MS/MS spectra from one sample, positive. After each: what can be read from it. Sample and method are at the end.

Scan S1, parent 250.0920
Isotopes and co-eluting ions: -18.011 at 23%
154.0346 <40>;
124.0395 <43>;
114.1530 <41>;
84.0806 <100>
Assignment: Ion formula probably C9H16NO7+. Confidence 0.60. Retention time: 810 s. Energy setting: 50.
Ranked candidates for C9H17NO8 [M+H-H2O]+: Neuraminic acid, NC1C(O)CC(O)(C(=O)O)OC1C(O)C(O)CO: 0.11 | not listed: 0.89

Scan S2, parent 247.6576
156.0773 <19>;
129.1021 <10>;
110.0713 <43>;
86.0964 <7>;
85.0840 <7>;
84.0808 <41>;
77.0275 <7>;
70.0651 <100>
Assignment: Formula: undetermined. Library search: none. Retention time: 808 s. Energy setting: 50.

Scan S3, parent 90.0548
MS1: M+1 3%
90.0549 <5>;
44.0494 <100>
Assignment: Precursor loses CH2O2 to 44.0494. [M+H]+ of C3H7NO2; best candidate, uncertain: Alanine, CC(N)C(=O)O. Confidence 0.51. Retention time: 813 s. Energy setting: 50.
Ranked candidates for C3H7NO2 [M+H]+: Alanine, CC(N)C(=O)O: 0.51 | Sarcosine, CNCC(=O)O: 0.13 | not listed: 0.36

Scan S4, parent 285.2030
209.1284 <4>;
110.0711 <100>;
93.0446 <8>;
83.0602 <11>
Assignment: Low-mass fragments fit 110.0711 C5H8N3+, 93.0446 C5H5N2+, 83.0602 C4H7N2+. Ranked ion formulas (unconfirmed): C12H25N6O2+ (score 0.57, explains 89%). Top candidate: [M+H]+ of C12H24N6O2. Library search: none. The spectrum may be mixed. Retention time: 810 s. Energy setting: 50.

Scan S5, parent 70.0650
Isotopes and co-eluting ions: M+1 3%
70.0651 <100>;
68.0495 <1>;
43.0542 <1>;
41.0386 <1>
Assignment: Precursor loses HCN to 43.0542. The ion is C4H8N+. Possibly formed in the source. Confidence 0.99. Retention time: 807 s. Energy setting: 50.

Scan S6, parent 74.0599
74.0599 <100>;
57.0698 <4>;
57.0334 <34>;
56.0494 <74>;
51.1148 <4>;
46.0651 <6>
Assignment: Precursor loses NH3 to 57.0334, H2O to 56.0494. The ion is C3H8NO+. Possibly formed in the source. Confidence 1.00. Retention time: 814 s. Energy setting: 50.

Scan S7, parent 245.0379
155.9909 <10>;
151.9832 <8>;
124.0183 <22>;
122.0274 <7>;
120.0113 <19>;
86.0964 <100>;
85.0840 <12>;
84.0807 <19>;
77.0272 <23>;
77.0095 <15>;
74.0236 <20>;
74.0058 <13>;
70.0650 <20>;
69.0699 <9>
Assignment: Ion formula probably C12H9N2O2S+. This spectrum alone may not be enough to confirm it. Some main peaks are unassigned, so the spectrum may be mixed. The spectrum may be mixed. Retention time: 808 s. Energy setting: 50.

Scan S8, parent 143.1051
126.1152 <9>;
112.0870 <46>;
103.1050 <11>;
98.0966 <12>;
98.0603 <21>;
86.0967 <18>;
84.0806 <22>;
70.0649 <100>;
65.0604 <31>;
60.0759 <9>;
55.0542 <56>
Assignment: Low-mass fragments fit 112.0870 C5H10N3+, 70.0649 C4H8N+, 55.0542 C4H7+. Formula: undetermined. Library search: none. Retention time: 809 s. Energy setting: 50.

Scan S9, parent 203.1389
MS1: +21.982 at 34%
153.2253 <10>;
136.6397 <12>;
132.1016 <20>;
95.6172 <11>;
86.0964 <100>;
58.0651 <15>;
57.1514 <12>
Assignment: C9H19N2O3+; most likely C9H18N2O3 as [M+H]+. No structure assigned. Confidence 0.84. Retention time: 816 s. Energy setting: 50.
Ranked candidates for C9H18N2O3 [M+H]+: Ala-Leu, CC(C)CC(NC(=O)C(C)N)C(=O)O: 0.34 | Ala-Ile, CCC(C)C(NC(=O)C(C)N)C(=O)O: 0.03 | not listed: 0.63

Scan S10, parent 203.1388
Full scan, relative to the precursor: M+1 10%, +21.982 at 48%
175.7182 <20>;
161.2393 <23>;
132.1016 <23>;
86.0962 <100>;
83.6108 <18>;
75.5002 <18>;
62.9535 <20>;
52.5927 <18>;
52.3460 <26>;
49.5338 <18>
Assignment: C9H19N2O3+; most likely C9H18N2O3 as [M+H]+. No structure assigned. Some main peaks are unassigned, so the spectrum may be mixed. Retention time: 810 s. Energy setting: 50.

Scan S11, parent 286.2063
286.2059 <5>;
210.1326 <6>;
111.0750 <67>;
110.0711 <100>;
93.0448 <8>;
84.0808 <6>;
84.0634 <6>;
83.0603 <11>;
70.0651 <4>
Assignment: Low-mass fragments fit 110.0711 C5H8N3+, 84.0808 C5H10N+, 83.0603 C4H7N2+. Formula: undetermined. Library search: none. The spectrum may be mixed. Retention time: 810 s. Energy setting: 50.

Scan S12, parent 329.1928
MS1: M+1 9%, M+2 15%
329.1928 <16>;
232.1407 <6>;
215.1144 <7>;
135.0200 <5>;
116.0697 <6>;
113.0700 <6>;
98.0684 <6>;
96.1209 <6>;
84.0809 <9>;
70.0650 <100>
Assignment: Tentatively Pro-Arg-Gly, NC(N)=NCCCC(NC(=O)C1CCCN1)C(=O)NCC(=O)O or a related isomer (C13H24N6O4, [M+H]+). Confidence 0.66. Retention time: 814 s. Energy setting: 50.
Ranked candidates for C13H24N6O4 [M+H]+: Pro-Arg-Gly, NC(N)=NCCCC(NC(=O)C1CCCN1)C(=O)NCC(=O)O: 0.66 | not listed: 0.34

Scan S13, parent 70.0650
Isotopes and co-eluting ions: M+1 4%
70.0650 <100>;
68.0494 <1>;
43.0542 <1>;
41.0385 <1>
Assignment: Precursor loses HCN to 43.0542. The ion is C4H8N+. Confidence 0.99. Retention time: 812 s. Energy setting: 50.

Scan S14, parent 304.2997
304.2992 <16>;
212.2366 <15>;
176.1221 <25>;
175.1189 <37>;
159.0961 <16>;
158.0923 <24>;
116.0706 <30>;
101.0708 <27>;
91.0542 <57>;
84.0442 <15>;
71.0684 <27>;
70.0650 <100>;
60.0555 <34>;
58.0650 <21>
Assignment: Likely Benzododecinium, CCCCCCCCCCCC[N+](C)(C)Cc1ccccc1 or a close isomer (C21H38N, [M]+). Some main peaks are unassigned, so the spectrum may be mixed. The spectrum may be mixed. Retention time: 813 s. Energy setting: 50.

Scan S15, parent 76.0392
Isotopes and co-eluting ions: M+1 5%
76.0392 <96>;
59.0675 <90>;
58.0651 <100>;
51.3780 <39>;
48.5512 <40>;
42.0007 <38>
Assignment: Ion formula probably C2H6NO2+. Some main peaks are unassigned, so the spectrum may be mixed. Retention time: 814 s. Energy setting: 50.

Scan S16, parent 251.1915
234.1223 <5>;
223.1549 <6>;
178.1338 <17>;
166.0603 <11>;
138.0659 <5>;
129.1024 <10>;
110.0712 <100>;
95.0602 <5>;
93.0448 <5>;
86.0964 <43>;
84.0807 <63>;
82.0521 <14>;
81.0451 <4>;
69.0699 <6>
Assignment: Low-mass fragments fit 86.0964 C5H12N+. Formula: undetermined. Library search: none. The spectrum may be mixed. Retention time: 813 s. Energy setting: 50.

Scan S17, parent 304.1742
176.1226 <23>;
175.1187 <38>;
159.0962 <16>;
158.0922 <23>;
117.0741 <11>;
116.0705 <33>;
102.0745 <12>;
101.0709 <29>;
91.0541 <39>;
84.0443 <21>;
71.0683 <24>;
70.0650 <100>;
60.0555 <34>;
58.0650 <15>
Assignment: Low-mass fragments fit 116.0705 C5H10NO2+, 91.0541 C7H7+, 70.0650 C4H8N+. Formula: undetermined. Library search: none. The spectrum may be mixed. Retention time: 810 s. Energy setting: 50.

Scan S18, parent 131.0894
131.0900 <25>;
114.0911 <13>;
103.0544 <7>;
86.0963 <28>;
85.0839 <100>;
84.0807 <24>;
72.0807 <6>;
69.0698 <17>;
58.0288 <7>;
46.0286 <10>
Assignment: Precursor loses CH2O2 to 85.0839. The ion is C6H12NO2+. What was isolated is the M+1 isotope of that ion. The spectrum may be mixed. Retention time: 813 s. Energy setting: 50.

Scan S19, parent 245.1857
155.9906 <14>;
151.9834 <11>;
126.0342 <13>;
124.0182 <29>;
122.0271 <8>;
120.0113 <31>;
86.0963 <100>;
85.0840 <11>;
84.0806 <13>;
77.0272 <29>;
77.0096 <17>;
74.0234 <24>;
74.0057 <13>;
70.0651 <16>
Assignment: Ion formula probably C12H25N2O3+. The spectrum may be mixed. Retention time: 809 s. Energy setting: 50.

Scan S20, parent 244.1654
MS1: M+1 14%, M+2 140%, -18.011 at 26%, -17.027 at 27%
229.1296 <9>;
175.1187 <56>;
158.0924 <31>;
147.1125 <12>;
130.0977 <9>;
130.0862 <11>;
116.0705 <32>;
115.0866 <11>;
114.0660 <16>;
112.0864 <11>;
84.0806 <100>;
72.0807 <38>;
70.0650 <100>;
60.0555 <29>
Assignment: C11H22N3O3+; most likely C11H21N3O3 as [M+H]+. No structure assigned. Confidence 0.88. Retention time: 814 s. Energy setting: 50.

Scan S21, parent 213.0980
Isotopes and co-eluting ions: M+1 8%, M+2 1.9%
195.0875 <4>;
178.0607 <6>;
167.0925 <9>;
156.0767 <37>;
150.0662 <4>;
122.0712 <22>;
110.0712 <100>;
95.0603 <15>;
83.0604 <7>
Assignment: Likely Gly-his, NCC(=O)NC(Cc1cnc[nH]1)C(=O)O or a close isomer (C8H12N4O3, [M+H]+). Confidence 0.76. Retention time: 815 s. Energy setting: 50.
Ranked candidates for C8H12N4O3 [M+H]+: Gly-his, NCC(=O)NC(Cc1cnc[nH]1)C(=O)O: 0.76 | not listed: 0.24

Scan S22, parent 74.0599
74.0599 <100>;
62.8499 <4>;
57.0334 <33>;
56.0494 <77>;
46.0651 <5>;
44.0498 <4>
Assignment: Precursor loses NH3 to 57.0334, H2O to 56.0494. C3H8NO+; most likely C3H7NO as [M+H]+. No structure assigned. Confidence 0.89. Retention time: 809 s. Energy setting: 50.
Ranked candidates for C3H7NO [M+H]+: Aminoacetone, CC(=O)CN: 0.39 | Propanamide, CCC(N)=O: 0.09 | 2-aminoprop-2-en-1-ol, C=C(N)CO: 0.03 | not listed: 0.49

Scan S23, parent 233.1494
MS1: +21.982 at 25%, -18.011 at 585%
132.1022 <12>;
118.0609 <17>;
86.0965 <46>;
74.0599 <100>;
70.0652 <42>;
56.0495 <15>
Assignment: C10H21N2O4+; most likely C10H20N2O4 as [M+H]+. No structure assigned. Likely class: Carboxylic acids and derivatives. Confidence 0.94. Retention time: 815 s. Energy setting: 50.
Ranked candidates for C10H20N2O4 [M+H]+: Threonylleucine, CC(C)CC(NC(=O)C(N)C(C)O)C(=O)O: 0.30 | Thr-Ile, CCC(C)C(NC(=O)C(N)C(C)O)C(=O)O: 0.10 | not listed: 0.60

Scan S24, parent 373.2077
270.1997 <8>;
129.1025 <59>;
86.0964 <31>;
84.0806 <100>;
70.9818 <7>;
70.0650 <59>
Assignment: Ion formula probably C16H29N4O6+. Confidence 0.85. Retention time: 815 s. Energy setting: 50.

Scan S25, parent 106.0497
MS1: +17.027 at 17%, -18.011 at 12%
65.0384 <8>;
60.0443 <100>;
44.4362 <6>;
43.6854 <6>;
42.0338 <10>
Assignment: Precursor loses CH2O2 to 60.0443, CH2O2 + H2O to 42.0338. [M+H]+ of C3H7NO3; best candidate, uncertain: SERINE, NC(CO)C(=O)O. Likely class: Carboxylic acids and derivatives. Confidence 0.50. Retention time: 808 s. Energy setting: 50.
Ranked candidates for C3H7NO3 [M+H]+: SERINE, NC(CO)C(=O)O: 0.50 | not listed: 0.50

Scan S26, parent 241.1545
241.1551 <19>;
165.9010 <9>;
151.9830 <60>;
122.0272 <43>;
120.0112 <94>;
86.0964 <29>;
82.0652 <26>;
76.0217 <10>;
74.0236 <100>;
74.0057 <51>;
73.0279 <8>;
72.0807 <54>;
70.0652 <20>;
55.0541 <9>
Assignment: Ion formula probably C12H21N2O3+. Some main peaks are unassigned, so the spectrum may be mixed. The spectrum may be mixed. Retention time: 811 s. Energy setting: 50.

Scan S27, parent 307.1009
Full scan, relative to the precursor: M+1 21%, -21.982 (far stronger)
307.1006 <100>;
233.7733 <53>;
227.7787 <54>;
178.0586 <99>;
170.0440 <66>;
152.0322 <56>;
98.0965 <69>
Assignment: Precursor loses C5H7NO3 to 178.0586. C11H16N4NaO5+; most likely C11H16N4O5 as [M+Na]+. No structure assigned. A better scan would help confirm this. Confidence 0.92. Retention time: 811 s. Energy setting: 50.
Ranked candidates for C11H16N4O5 [M+Na]+: gamma-Glu-His, NC(CCC(=O)NC(Cc1cnc[nH]1)C(=O)O)C(=O)O: 0.09 | Histidylglutamic acid, NC(Cc1c[nH]cn1)C(=O)NC(CCC(=O)O)C(=O)O: 0.05 | not listed: 0.86

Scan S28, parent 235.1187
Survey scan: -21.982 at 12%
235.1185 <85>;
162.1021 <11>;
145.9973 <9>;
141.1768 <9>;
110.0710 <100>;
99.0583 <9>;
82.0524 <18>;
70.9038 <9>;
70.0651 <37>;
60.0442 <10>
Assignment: Likely Cyclo(his-pro), O=C1C(Cc2cnc[nH]2)N=C(O)C2CCCN12 (C11H14N4O2, [M+H]+). Confidence 0.83. Retention time: 815 s. Energy setting: 50.
Ranked candidates for C11H14N4O2 [M+H]+: Cyclo(his-pro), O=C1C(Cc2cnc[nH]2)N=C(O)C2CCCN12: 0.83 | not listed: 0.17

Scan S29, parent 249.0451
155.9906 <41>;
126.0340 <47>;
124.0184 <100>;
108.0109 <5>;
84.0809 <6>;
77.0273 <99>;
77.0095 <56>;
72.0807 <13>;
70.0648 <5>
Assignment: Formula: undetermined. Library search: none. Retention time: 808 s. Energy setting: 50.

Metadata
Source: Escherichia coli
Acquired on: Thermo Orbitrap Exploris 240
Strain: clinical isolate
Time: 2 h
Dose: 4x MIC
Material: culture supernatant
Project: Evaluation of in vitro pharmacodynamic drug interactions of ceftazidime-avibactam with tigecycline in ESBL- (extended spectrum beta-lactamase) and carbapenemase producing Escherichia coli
